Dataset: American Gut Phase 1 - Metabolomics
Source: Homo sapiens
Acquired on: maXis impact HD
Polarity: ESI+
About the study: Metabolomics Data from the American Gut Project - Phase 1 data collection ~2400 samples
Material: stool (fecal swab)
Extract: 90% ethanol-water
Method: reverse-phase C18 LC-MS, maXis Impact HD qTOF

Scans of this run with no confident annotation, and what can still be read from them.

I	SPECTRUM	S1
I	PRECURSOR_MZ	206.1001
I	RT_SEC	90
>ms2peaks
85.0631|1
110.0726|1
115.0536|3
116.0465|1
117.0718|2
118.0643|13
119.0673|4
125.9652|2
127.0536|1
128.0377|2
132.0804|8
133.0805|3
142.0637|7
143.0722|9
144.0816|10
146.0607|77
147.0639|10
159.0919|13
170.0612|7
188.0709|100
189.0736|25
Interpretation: By mass alone: 132.0804 C9H10N+, 118.0643 C8H8N+.

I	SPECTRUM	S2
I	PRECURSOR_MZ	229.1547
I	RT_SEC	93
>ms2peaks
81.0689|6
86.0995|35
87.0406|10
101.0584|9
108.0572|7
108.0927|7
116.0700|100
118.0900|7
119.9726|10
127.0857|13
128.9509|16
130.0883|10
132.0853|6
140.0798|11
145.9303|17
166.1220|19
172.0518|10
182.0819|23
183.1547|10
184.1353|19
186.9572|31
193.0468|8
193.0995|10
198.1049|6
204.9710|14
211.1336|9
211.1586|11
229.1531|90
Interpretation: Ion C11H21N2O3+, likely [M+H]+ of C11H20N2O3; structure open.

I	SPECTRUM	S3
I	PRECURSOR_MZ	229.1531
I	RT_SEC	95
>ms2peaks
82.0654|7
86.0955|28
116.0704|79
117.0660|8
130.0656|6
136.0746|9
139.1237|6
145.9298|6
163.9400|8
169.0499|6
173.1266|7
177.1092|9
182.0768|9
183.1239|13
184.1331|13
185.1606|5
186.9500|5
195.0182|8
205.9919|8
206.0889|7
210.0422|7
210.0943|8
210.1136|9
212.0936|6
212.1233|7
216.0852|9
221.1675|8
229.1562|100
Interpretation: By mass alone: 116.0704 C5H10NO2+, 86.0955 C5H12N+, 82.0654 C5H8N+. Commonly read as 86.0955 (leucine or isoleucine immonium), though other structures fit.

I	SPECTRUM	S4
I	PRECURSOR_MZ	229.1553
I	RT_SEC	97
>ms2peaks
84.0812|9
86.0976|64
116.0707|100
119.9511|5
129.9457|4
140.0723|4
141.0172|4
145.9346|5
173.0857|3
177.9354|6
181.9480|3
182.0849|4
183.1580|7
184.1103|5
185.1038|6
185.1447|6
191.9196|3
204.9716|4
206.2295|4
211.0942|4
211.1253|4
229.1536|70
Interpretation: Ion C11H21N2O3+, likely [M+H]+ of C11H20N2O3; structure open. A better scan would help confirm this.
Chance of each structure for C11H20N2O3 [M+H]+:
H-Ile-Pro-OH, CCC(C)C(N)C(=O)N1CCCC1C(=O)O: 0.17
Leucylproline, CC(C)CC(N)C(=O)N1CCCC1C(=O)O: 0.13
something else: 0.70

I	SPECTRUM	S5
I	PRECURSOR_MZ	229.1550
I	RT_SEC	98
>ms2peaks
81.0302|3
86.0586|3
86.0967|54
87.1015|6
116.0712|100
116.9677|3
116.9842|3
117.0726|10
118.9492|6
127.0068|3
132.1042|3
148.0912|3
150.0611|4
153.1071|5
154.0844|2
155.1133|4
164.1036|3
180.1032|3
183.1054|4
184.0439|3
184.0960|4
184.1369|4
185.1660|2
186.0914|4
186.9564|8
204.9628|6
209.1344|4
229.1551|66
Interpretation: Ion C11H21N2O3+, likely [M+H]+ of C11H20N2O3; structure open. Class: Carboxylic acids and derivatives. A better scan would help confirm this.
Chance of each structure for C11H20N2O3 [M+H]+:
H-Ile-Pro-OH, CCC(C)C(N)C(=O)N1CCCC1C(=O)O: 0.09
Leucylproline, CC(C)CC(N)C(=O)N1CCCC1C(=O)O: 0.07
something else: 0.84

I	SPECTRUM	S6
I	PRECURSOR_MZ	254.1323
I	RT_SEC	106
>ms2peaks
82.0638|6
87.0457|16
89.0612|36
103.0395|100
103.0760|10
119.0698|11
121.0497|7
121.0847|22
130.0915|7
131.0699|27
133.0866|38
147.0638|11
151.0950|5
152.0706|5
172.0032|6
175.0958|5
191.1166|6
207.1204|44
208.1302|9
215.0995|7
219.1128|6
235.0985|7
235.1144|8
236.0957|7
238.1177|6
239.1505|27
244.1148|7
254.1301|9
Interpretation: By mass alone: 121.0847 C5H13O3+, 119.0698 C5H11O3+.

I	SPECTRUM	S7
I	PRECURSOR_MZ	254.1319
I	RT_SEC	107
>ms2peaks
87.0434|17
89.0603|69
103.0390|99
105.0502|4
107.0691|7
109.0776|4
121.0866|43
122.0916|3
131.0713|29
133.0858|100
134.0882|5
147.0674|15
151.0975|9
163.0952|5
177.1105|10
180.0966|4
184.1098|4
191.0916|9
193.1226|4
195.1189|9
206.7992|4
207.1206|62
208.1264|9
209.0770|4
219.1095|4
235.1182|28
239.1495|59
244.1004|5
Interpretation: Probably not a sample metabolite as such: magnesium adduct ion, MgC8H21N3O3Na+.

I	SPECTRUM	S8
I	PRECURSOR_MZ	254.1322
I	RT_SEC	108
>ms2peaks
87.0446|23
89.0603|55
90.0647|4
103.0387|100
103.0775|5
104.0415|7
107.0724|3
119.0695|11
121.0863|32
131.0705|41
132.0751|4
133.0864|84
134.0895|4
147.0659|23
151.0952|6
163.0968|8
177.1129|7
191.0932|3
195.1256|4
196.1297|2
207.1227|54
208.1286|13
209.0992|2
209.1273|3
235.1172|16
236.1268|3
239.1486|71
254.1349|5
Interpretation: By mass alone: 119.0695 C5H11O3+.

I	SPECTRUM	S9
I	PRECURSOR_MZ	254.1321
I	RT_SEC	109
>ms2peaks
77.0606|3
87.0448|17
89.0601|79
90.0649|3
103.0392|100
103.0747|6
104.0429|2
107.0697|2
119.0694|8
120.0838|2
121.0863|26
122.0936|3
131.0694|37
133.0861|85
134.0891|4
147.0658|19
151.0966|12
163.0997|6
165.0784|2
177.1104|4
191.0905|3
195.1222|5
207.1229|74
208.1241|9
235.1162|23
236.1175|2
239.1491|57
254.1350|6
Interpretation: By mass alone: 119.0694 C5H11O3+.

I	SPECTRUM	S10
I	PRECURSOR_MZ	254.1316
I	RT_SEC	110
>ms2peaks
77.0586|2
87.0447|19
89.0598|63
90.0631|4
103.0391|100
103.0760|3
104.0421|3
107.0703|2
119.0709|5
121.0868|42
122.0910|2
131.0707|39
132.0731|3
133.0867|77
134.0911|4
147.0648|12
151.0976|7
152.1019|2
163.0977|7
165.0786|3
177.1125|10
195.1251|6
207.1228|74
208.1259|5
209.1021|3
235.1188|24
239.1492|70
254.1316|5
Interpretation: No confident match or formula.

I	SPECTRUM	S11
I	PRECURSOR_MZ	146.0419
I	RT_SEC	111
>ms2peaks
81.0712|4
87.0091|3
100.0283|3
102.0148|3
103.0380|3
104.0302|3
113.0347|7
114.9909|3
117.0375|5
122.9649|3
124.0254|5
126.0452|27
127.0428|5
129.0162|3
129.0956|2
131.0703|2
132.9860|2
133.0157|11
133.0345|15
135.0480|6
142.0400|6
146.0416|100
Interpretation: Precursor loses NH3 to 129.0162, C2H2O to 104.0302. By mass alone: 103.0380 C4H7O3+.

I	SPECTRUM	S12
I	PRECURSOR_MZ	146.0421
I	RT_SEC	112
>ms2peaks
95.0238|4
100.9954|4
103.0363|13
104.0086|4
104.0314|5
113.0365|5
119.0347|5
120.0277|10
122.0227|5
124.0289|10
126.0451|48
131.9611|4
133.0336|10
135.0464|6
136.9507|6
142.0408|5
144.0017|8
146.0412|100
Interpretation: Precursor loses C2H2O to 104.0314, HNCO to 103.0363.

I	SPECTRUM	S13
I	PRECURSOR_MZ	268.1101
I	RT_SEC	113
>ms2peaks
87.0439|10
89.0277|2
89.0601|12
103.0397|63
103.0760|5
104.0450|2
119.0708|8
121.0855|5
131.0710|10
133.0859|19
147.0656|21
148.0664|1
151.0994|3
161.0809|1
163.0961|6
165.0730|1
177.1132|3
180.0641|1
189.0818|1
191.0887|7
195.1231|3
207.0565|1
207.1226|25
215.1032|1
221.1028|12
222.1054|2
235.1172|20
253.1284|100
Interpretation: By mass alone: 89.0601 C4H9O2+, 87.0439 C4H7O2+.

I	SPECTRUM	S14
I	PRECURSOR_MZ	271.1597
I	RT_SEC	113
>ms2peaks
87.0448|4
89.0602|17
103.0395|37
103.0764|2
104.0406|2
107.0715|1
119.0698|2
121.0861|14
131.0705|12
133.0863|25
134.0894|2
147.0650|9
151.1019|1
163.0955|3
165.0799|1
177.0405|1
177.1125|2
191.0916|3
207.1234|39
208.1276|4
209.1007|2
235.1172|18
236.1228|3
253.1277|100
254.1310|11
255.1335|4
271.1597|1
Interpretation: No annotation.

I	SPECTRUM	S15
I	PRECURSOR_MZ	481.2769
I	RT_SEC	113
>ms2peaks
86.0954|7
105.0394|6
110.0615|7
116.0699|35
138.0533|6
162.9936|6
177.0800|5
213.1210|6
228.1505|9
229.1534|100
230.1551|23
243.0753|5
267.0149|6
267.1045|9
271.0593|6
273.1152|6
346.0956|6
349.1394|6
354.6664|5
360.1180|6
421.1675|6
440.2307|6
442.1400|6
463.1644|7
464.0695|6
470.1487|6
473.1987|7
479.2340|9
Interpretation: By mass alone: 116.0699 C5H10NO2+, 86.0954 C5H12N+.

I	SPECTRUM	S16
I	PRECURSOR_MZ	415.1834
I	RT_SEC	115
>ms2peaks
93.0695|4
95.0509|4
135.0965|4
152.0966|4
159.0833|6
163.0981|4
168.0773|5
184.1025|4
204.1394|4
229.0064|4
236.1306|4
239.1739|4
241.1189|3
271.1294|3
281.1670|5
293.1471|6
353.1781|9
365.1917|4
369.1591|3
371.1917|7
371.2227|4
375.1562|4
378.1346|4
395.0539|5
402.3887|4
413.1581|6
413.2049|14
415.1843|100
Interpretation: Precursor loses CO2 to 371.1917. By mass alone: 93.0695 C7H9+.

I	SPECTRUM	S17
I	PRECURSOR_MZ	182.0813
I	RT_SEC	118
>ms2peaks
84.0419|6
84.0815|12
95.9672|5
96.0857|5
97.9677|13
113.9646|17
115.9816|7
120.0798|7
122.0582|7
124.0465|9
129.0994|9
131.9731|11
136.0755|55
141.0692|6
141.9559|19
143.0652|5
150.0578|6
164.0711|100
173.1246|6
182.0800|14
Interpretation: Precursor loses H2O to 164.0711, CH2O2 to 136.0755. Ion C9H12NO3+, likely [M+H]+ of C9H11NO3; structure open. A better scan would help confirm this.

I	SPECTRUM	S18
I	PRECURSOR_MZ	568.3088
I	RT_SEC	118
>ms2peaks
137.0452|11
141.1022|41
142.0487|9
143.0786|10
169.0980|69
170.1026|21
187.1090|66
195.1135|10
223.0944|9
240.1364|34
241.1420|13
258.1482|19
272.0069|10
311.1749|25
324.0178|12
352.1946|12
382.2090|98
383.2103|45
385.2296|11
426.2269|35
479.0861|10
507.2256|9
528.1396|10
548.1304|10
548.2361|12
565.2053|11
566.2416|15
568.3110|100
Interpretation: By mass alone: 142.0487 C6H8NO3+, 141.1022 C7H13N2O+.

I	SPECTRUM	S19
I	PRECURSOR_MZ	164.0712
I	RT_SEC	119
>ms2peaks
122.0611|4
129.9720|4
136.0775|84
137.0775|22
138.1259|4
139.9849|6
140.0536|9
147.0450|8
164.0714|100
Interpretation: Ion formula C9H10NO2+; adduct and structure open. A better scan would help confirm this.
